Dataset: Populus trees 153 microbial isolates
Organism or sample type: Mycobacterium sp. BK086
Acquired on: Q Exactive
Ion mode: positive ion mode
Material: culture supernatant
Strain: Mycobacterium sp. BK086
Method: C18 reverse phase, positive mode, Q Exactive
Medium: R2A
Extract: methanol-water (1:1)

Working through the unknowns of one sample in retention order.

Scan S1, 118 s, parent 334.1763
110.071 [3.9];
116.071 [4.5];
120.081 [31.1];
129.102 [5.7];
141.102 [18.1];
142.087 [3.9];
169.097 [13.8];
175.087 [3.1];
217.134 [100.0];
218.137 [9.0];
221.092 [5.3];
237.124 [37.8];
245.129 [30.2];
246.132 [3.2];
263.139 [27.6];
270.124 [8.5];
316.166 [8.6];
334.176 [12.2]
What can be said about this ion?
Tentatively Pro-Phe-Ala, CC(NC(=O)C(Cc1ccccc1)NC(=O)C1CCCN1)C(=O)O or a related isomer (C17H23N3O4, [M+H]+). Likely class: Polypeptides. Confidence 0.52.
Candidates for C17H23N3O4 [M+H]+, with the chance of each: Pro-Phe-Ala, CC(NC(=O)C(Cc1ccccc1)NC(=O)C1CCCN1)C(=O)O: 37%; not listed: 63%
Fragment ions: 116.071 C5H10NO2+; 141.102 C7H13N2O+; 169.097 C8H13N2O2+; 217.134 C13H17N2O+; 221.092 C11H13N2O3+; 237.124 C12H17N2O3+ loss of C5H7NO; 245.129 C14H17N2O2+ loss of C3H7NO2; 263.139 C14H19N2O3+ loss of C3H5NO; 270.124 C15H16N3O2+ loss of C2H8O2; 316.166 C17H22N3O3+ loss of H2O; 334.176 precursor

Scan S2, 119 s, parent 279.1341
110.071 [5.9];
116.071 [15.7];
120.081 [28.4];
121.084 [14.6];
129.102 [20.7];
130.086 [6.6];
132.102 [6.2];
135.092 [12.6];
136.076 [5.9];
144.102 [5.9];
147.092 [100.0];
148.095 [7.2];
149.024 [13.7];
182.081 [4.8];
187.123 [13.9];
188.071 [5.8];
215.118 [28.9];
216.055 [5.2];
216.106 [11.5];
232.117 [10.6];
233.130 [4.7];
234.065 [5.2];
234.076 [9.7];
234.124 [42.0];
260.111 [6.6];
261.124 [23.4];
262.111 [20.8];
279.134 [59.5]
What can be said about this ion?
C14H19N2O4+; most likely C14H18N2O4 as [M+H]+. No structure assigned. Confidence 0.85.
Candidates for C14H18N2O4 [M+H]+, with the chance of each: alpha-ribazole, Cc1cc2ncn(C3OC(CO)C(O)C3O)c2cc1C: 46%; not listed: 54%
Fragment ions: 116.071 C5H10NO2+; 130.086 C6H12NO2+; 132.102 C6H14NO2+; 135.092 C8H11N2+; 136.076 C8H10NO+; 144.102 C7H14NO2+; 147.092 C9H11N2+; 149.024 C8H5O3+; 182.081 C9H12NO3+ loss of C5H7NO; 187.123 C12H15N2+ loss of C2H4O4; 188.071 C11H10NO2+ loss of C3H9NO2; 215.118 C13H15N2O+ loss of CH2O2 + H2O; 234.076 C12H12NO4+ loss of C2H7N; 261.124 C14H17N2O3+ loss of H2O; 279.134 precursor

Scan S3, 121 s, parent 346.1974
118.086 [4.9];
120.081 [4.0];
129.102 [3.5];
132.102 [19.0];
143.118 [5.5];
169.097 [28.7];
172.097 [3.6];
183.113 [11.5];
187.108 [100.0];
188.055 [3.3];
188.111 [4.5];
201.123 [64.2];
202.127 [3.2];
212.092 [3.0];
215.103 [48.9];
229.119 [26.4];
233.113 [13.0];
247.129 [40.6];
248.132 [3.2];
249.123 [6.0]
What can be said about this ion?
Tentatively Ile-Asp-Val, CCC(C)C(N)C(=O)NC(CC(=O)O)C(=O)NC(C(=O)O)C(C)C or a related isomer (C15H27N3O6, [M+H]+). Likely class: Polypeptides. Confidence 0.51.
Fragment ions: 118.086 C5H12NO2+; 132.102 C6H14NO2+; 143.118 C7H15N2O+; 169.097 C8H13N2O2+; 183.113 C9H15N2O2+; 187.108 C8H15N2O3+; 201.123 C9H17N2O3+; 215.103 C9H15N2O4+; 229.119 C10H17N2O4+; 233.113 C9H17N2O5+; 247.129 C10H19N2O5+ loss of C5H9NO; 249.123 C13H17N2O3+ loss of C2H11NO3

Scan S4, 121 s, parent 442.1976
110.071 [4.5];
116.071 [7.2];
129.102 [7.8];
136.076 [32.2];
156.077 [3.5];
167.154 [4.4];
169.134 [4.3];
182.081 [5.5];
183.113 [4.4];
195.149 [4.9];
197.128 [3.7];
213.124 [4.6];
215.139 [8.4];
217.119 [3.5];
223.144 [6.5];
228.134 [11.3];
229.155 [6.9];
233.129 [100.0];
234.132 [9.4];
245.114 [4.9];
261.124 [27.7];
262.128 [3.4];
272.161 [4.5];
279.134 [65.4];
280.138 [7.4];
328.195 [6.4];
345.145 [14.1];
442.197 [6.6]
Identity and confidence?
Tentatively Pro-Tyr-Tyr, O=C(O)C(Cc1ccc(O)cc1)NC(=O)C(Cc1ccc(O)cc1)NC(=O)C1CCCN1 or a related isomer (C23H27N3O6, [M+H]+). Likely class: Polypeptides. Confidence 0.52.
Candidates for C23H27N3O6 [M+H]+, with the chance of each: Pro-Tyr-Tyr, O=C(O)C(Cc1ccc(O)cc1)NC(=O)C(Cc1ccc(O)cc1)NC(=O)C1CCCN1: 38%; not listed: 62%
Fragment ions: 110.071 C5H8N3+; 116.071 C5H10NO2+; 136.076 C8H10NO+; 167.154 C10H19N2+; 169.134 C9H17N2O+; 182.081 C9H12NO3+; 183.113 C9H15N2O2+; 195.149 C11H19N2O+; 213.124 C10H17N2O3+; 215.139 C10H19N2O3+; 223.144 C12H19N2O2+; 228.134 C10H18N3O3+; 229.155 C11H21N2O3+; 233.129 C13H17N2O2+; 245.114 C10H17N2O5+; 261.124 C14H17N2O3+; 272.161 C12H22N3O4+; 279.134 C14H19N2O4+; 345.145 C18H21N2O5+ loss of C5H7NO; 442.197 precursor

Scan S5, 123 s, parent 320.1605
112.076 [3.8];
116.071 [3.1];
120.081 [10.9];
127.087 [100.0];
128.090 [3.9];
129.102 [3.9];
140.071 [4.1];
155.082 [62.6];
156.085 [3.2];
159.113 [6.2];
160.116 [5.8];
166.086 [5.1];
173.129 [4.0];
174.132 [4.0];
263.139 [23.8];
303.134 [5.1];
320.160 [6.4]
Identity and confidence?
Likely Gly-Pro-Phe, NCC(=O)N1CCCC1C(=O)NC(Cc1ccccc1)C(=O)O or a close isomer (C16H21N3O4, [M+H]+). Confidence 0.73.
Candidates for C16H21N3O4 [M+H]+, with the chance of each: Gly-Pro-Phe, NCC(=O)N1CCCC1C(=O)NC(Cc1ccccc1)C(=O)O: 73%; not listed: 27%
Fragment ions: 127.087 C6H11N2O+; 140.071 C7H10NO2+; 155.082 C7H11N2O2+; 159.113 C7H15N2O2+; 166.086 C9H12NO2+; 263.139 C14H19N2O3+ loss of C2H3NO; 303.134 C16H19N2O4+ loss of NH3; 320.160 precursor

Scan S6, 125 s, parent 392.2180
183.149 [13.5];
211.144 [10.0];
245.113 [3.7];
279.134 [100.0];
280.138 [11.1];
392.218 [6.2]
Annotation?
Tentatively Ile-Pro-Tyr, CCC(C)C(N)C(=O)N1CCCC1C(=O)NC(Cc1ccc(O)cc1)C(=O)O or a related isomer (C20H29N3O5, [M+H]+). Likely class: Carboxylic acids and derivatives. Confidence 0.52.
Candidates for C20H29N3O5 [M+H]+, with the chance of each: Ile-Pro-Tyr, CCC(C)C(N)C(=O)N1CCCC1C(=O)NC(Cc1ccc(O)cc1)C(=O)O: 16%; Leu-Pro-Tyr, CC(C)CC(N)C(=O)N1CCCC1C(=O)NC(Cc1ccc(O)cc1)C(=O)O: 11%; not listed: 73%
Fragment ions: 183.149 C10H19N2O+; 211.144 C11H19N2O2+; 279.134 C14H19N2O4+; 392.218 precursor

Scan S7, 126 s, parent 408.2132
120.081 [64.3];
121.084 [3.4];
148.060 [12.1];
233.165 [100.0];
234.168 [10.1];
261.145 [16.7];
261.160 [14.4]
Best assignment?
Tentatively Phe-Leu-Glu, CC(C)CC(NC(=O)C(N)Cc1ccccc1)C(=O)NC(CCC(=O)O)C(=O)O or a related isomer (C20H29N3O6, [M+H]+). Likely class: Polypeptides. Confidence 0.53.
Candidates for C20H29N3O6 [M+H]+, with the chance of each: Phe-Leu-Glu, CC(C)CC(NC(=O)C(N)Cc1ccccc1)C(=O)NC(CCC(=O)O)C(=O)O: 16%; Phe-Ile-Glu, CCC(C)C(NC(=O)C(N)Cc1ccccc1)C(=O)NC(CCC(=O)O)C(=O)O: 11%; Ile-Phe-Glu, CCC(C)C(N)C(=O)NC(Cc1ccccc1)C(=O)NC(CCC(=O)O)C(=O)O: 3%; not listed: 70%
Fragment ions: 148.060 C5H10NO4+; 233.165 C14H21N2O+; 261.145 C11H21N2O5+; 261.160 C15H21N2O2+

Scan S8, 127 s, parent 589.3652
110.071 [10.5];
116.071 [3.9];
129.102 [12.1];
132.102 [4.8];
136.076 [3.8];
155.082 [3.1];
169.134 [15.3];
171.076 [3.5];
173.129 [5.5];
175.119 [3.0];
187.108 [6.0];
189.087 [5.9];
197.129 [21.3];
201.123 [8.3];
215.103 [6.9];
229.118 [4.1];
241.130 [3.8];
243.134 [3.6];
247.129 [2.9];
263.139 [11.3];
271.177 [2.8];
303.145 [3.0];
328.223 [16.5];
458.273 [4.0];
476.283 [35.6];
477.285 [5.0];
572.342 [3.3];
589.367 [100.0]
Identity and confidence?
C25H49N8O8+; most likely C25H48N8O8 as [M+H]+. No structure assigned. Confidence 0.84.
Fragment ions: 110.071 C5H8N3+; 116.071 C5H10NO2+; 132.102 C6H14NO2+; 136.076 C8H10NO+; 155.082 C7H11N2O2+; 169.134 C9H17N2O+; 171.076 C7H11N2O3+; 173.129 C8H17N2O2+; 175.119 C6H15N4O2+; 187.108 C8H15N2O3+; 189.087 C7H13N2O4+; 197.129 C10H17N2O2+; 201.123 C9H17N2O3+; 229.118 C10H17N2O4+; 241.130 C10H17N4O3+; 243.134 C11H19N2O4+; 247.129 C10H19N2O5+; 263.139 C14H19N2O3+; 271.177 C12H23N4O3+; 328.223 C16H30N3O4+; 458.273 C19H36N7O6+; 476.283 C19H38N7O7+; 572.342 C25H46N7O8+ loss of NH3; 589.367 precursor

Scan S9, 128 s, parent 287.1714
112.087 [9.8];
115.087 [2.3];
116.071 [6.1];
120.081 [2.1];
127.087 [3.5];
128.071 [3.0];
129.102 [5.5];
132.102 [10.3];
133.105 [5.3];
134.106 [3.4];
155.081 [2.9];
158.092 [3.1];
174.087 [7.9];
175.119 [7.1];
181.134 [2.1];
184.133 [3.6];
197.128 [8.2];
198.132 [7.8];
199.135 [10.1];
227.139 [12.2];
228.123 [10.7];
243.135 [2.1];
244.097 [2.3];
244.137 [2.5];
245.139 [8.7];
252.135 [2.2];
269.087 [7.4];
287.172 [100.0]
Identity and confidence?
C12H23N4O4+; most likely C12H22N4O4 as [M+H]+. No structure assigned. Likely class: Carboxylic acids and derivatives. This scan alone may not settle the call. Confidence 0.91.
Fragment ions: 112.087 C5H10N3+; 115.087 C5H11N2O+; 116.071 C5H10NO2+; 127.087 C6H11N2O+; 128.071 C6H10NO2+; 132.102 C6H14NO2+; 155.081 C7H11N2O2+; 158.092 C6H12N3O2+; 174.087 C6H12N3O3+; 175.119 C6H15N4O2+; 181.134 C10H17N2O+; 184.133 C10H18NO2+; 197.128 C10H17N2O2+ loss of C2H6N2O2; 227.139 C11H19N2O3+ loss of CH4N2O; 228.123 C11H18NO4+ loss of CH5N3; 243.135 C11H19N2O4+ loss of CH4N2; 252.135 C12H18N3O3+ loss of H2O + NH3; 287.172 precursor

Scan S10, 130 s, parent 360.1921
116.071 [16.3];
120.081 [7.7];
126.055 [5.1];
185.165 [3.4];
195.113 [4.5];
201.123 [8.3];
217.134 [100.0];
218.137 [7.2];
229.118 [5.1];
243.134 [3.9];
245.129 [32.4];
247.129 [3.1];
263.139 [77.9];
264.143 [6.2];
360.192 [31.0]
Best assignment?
Tentatively Pro-Pro-Phe, O=C(O)C(Cc1ccccc1)NC(=O)C1CCCN1C(=O)C1CCCN1 or a related isomer (C19H25N3O4, [M+H]+). Likely class: Polypeptides. Confidence 0.55.
Candidates for C19H25N3O4 [M+H]+, with the chance of each: Pro-Pro-Phe, O=C(O)C(Cc1ccccc1)NC(=O)C1CCCN1C(=O)C1CCCN1: 55%; Pro-Phe-Pro, O=C(NC(Cc1ccccc1)C(=O)N1CCCC1C(=O)O)C1CCCN1: 7%; Phe-Pro-Pro, NC(Cc1ccccc1)C(=O)N1CCCC1C(=O)N1CCCC1C(=O)O: 3%; not listed: 35%
Fragment ions: 116.071 C5H10NO2+; 126.055 C6H8NO2+; 195.113 C10H15N2O2+; 201.123 C9H17N2O3+; 217.134 C13H17N2O+; 229.118 C10H17N2O4+; 245.129 C14H17N2O2+; 263.139 C14H19N2O3+ loss of C5H7NO; 360.192 precursor

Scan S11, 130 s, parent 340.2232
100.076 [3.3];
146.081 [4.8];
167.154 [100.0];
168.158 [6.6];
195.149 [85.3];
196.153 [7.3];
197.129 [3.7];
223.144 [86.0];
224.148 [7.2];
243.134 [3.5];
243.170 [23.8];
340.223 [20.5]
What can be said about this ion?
Best ion formula, uncertain: C17H30N3O4+. Confidence 0.78.
Fragment ions: 146.081 C6H12NO3+; 167.154 C10H19N2+; 195.149 C11H19N2O+; 223.144 C12H19N2O2+; 243.170 C12H23N2O3+ loss of C5H7NO; 340.223 precursor

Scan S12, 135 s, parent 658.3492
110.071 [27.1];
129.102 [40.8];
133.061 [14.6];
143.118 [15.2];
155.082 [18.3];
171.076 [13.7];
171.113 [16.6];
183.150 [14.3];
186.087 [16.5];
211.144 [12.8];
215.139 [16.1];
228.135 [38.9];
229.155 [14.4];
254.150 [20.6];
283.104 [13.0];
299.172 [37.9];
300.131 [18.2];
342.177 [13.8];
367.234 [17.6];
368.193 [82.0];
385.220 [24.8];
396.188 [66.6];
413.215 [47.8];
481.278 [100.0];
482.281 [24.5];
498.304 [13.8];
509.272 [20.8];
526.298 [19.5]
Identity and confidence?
Low-mass fragments fit 171.113 C8H15N2O2+, 171.076 C7H11N2O3+, 155.082 C7H11N2O2+, 143.118 C7H15N2O+, 110.071 C5H8N3+. Commonly read as 110.071 (histidine immonium), though other structures fit.

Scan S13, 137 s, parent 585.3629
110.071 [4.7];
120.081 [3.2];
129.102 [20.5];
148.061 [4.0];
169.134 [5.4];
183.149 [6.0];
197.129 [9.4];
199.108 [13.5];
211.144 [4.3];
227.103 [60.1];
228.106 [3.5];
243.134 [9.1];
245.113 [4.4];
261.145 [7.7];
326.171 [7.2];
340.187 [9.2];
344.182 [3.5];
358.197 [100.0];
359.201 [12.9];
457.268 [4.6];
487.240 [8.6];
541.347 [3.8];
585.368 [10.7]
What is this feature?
Best ion formula, uncertain: C27H49N6O8+. Confidence 0.75.
Fragment ions: 110.071 C5H8N3+; 169.134 C9H17N2O+; 183.149 C10H19N2O+; 197.129 C10H17N2O2+; 199.108 C9H15N2O3+; 211.144 C11H19N2O2+; 227.103 C10H15N2O4+; 243.134 C11H19N2O4+; 245.113 C10H17N2O5+; 261.145 C11H21N2O5+; 326.171 C15H24N3O5+; 340.187 C16H26N3O5+; 358.197 C16H28N3O6+; 585.368 precursor

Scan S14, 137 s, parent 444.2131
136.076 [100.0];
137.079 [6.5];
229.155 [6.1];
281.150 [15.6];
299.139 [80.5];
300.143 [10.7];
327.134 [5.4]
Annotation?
Tentatively Tyr-Tyr-Val, CC(C)C(NC(=O)C(Cc1ccc(O)cc1)NC(=O)C(N)Cc1ccc(O)cc1)C(=O)O or a related isomer (C23H29N3O6, [M+H]+). Confidence 0.57.
Candidates for C23H29N3O6 [M+H]+, with the chance of each: Tyr-Tyr-Val, CC(C)C(NC(=O)C(Cc1ccc(O)cc1)NC(=O)C(N)Cc1ccc(O)cc1)C(=O)O: 57%; not listed: 43%
Fragment ions: 136.076 C8H10NO+; 229.155 C11H21N2O3+; 281.150 C14H21N2O4+; 299.139 C17H19N2O3+; 327.134 C18H19N2O4+

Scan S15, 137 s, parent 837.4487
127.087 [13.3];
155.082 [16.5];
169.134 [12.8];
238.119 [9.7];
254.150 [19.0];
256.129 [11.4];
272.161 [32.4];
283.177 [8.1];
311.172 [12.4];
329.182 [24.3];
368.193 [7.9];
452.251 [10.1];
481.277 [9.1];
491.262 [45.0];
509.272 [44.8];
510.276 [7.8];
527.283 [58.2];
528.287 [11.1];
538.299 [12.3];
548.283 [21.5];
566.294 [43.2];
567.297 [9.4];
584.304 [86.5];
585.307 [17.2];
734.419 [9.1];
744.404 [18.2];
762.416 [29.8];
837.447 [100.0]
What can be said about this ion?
Best ion formula, uncertain: C42H61N8O10+. Another ion of the same compound would help confirm this. Confidence 0.51.
Fragment ions: 127.087 C6H11N2O+; 155.082 C7H11N2O2+; 169.134 C9H17N2O+; 238.119 C11H16N3O3+; 254.150 C12H20N3O3+; 256.129 C11H18N3O4+; 272.161 C12H22N3O4+; 509.272 C23H37N6O7+; 527.283 C23H39N6O8+; 538.299 C24H40N7O7+; 548.283 C25H38N7O7+; 566.294 C25H40N7O8+; 584.304 C25H42N7O9+; 734.419 C36H58N6O10+•; 744.404 C37H56N6O10+•; 837.447 precursor

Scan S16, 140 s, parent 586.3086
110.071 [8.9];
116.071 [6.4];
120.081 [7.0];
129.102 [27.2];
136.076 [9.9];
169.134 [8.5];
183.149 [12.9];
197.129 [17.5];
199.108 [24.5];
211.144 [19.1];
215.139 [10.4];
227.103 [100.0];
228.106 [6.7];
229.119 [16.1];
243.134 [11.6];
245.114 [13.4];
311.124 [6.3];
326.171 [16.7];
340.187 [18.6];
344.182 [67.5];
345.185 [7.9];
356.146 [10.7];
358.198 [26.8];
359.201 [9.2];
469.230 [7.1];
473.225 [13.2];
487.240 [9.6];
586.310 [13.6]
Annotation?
C26H44N5O10+; most likely C26H43N5O10 as [M+H]+. No structure assigned. Confidence 0.87.
Fragment ions: 110.071 C5H8N3+; 116.071 C5H10NO2+; 136.076 C8H10NO+; 169.134 C9H17N2O+; 183.149 C10H19N2O+; 197.129 C10H17N2O2+; 199.108 C9H15N2O3+; 211.144 C11H19N2O2+; 215.139 C10H19N2O3+; 227.103 C10H15N2O4+; 229.119 C10H17N2O4+; 243.134 C11H19N2O4+; 245.114 C10H17N2O5+; 311.124 C14H19N2O6+; 326.171 C15H24N3O5+; 340.187 C16H26N3O5+; 344.182 C15H26N3O6+; 356.146 C15H22N3O7+; 358.198 C16H28N3O6+; 469.230 C21H33N4O8+; 473.225 C20H33N4O9+; 487.240 C21H35N4O9+ loss of C5H9NO; 586.310 precursor

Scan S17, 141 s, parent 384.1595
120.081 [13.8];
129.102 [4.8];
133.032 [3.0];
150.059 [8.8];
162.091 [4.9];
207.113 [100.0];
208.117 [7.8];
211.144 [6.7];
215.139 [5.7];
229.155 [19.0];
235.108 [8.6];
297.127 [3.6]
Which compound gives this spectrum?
Likely Ser-Phe-Met, CSCCC(NC(=O)C(Cc1ccccc1)NC(=O)C(N)CO)C(=O)O or a close isomer (C17H25N3O5S, [M+H]+). Confidence 0.71.
Candidates for C17H25N3O5S [M+H]+, with the chance of each: Ser-Phe-Met, CSCCC(NC(=O)C(Cc1ccccc1)NC(=O)C(N)CO)C(=O)O: 71%; not listed: 29%
Fragment ions: 150.059 C5H12NO2S+; 162.091 C10H12NO+; 207.113 C11H15N2O2+; 211.144 C11H19N2O2+; 215.139 C10H19N2O3+; 229.155 C11H21N2O3+; 235.108 C12H15N2O3+

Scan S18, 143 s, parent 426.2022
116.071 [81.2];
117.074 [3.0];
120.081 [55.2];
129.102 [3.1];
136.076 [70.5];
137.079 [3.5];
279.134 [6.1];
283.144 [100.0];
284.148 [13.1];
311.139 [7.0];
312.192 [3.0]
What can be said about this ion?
Likely Phe-Tyr-Pro, NC(Cc1ccccc1)C(=O)NC(Cc1ccc(O)cc1)C(=O)N1CCCC1C(=O)O or a close isomer (C23H27N3O5, [M+H]+). Likely class: Carboxylic acids and derivatives. Confidence 0.74.
Candidates for C23H27N3O5 [M+H]+, with the chance of each: Phe-Tyr-Pro, NC(Cc1ccccc1)C(=O)NC(Cc1ccc(O)cc1)C(=O)N1CCCC1C(=O)O: 74%; not listed: 26%
Fragment ions: 116.071 C5H10NO2+; 136.076 C8H10NO+; 279.134 C14H19N2O4+; 283.144 C17H19N2O2+; 311.139 C18H19N2O3+

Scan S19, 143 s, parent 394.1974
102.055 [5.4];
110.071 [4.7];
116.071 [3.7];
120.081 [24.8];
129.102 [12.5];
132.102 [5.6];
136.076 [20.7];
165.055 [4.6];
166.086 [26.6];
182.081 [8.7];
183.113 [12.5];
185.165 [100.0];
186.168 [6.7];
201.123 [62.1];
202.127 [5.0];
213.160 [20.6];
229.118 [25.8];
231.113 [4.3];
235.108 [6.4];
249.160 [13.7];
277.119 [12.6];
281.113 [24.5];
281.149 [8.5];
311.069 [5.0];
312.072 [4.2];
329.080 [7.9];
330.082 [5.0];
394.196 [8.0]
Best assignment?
Likely Glu-Val-Phe, CC(C)C(NC(=O)C(N)CCC(=O)O)C(=O)NC(Cc1ccccc1)C(=O)O or a close isomer (C19H27N3O6, [M+H]+). Confidence 0.71.
Candidates for C19H27N3O6 [M+H]+, with the chance of each: Glu-Val-Phe, CC(C)C(NC(=O)C(N)CCC(=O)O)C(=O)NC(Cc1ccccc1)C(=O)O: 13%; not listed: 87%
Fragment ions: 102.055 C4H8NO2+; 110.071 C5H8N3+; 132.102 C6H14NO2+; 136.076 C8H10NO+; 165.055 C9H9O3+; 166.086 C9H12NO2+; 182.081 C9H12NO3+; 183.113 C9H15N2O2+; 185.165 C10H21N2O+; 201.123 C9H17N2O3+; 213.160 C11H21N2O2+; 229.118 C10H17N2O4+; 231.113 C13H15N2O2+; 235.108 C12H15N2O3+; 249.160 C14H21N2O2+; 277.119 C14H17N2O4+; 281.113 C13H17N2O5+; 281.149 C14H21N2O4+; 394.196 precursor
